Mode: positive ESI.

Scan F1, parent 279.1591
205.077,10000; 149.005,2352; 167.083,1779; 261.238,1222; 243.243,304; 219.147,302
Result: The ion is C16H23O4+. This scan alone may not settle the call. Some main peaks are unassigned, so the spectrum may be mixed. Elutes at 11.8 min.

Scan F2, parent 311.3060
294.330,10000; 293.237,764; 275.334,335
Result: Tentative composition C19H39N2O+. Some main peaks are unassigned, so the spectrum may be mixed. Elutes at 11.8 min.

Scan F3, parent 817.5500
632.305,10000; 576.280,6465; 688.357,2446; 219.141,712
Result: Tentative composition C48H73N4O7+. This scan alone may not settle the call. Some main peaks are unassigned, so the spectrum may be mixed. Elutes at 12.0 min.

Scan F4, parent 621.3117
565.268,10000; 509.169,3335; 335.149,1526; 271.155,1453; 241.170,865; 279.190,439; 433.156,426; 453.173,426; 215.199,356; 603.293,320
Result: The ion is C33H51O7P2+. This scan alone may not settle the call. Elutes at 12.1 min.

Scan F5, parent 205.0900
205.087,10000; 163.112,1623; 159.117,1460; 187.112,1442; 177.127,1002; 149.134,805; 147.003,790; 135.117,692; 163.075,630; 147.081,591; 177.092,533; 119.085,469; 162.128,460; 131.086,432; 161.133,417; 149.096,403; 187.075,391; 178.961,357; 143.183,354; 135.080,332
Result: No confident match or formula. Elutes at 12.3 min.

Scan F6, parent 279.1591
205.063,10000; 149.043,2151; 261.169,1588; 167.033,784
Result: The ion is C16H23O4+. This scan alone may not settle the call. Some main peaks are unassigned, so the spectrum may be mixed. Elutes at 12.3 min.

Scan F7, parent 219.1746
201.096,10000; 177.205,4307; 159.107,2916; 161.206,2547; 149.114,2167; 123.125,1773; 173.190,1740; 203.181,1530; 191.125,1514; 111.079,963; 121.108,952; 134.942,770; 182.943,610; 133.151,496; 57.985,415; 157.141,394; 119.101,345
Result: Tentative composition C15H23O+. This scan alone may not settle the call. Elutes at 12.4 min.

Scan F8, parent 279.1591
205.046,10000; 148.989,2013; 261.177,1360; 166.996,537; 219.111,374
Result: The ion is C16H23O4+. This scan alone may not settle the call. Some main peaks are unassigned, so the spectrum may be mixed. Elutes at 12.7 min.

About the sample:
Instrument: LTQ Velos ETD
Method: LC-MS/MS lipidomics, positive mode
Run type: pooled QC
Study: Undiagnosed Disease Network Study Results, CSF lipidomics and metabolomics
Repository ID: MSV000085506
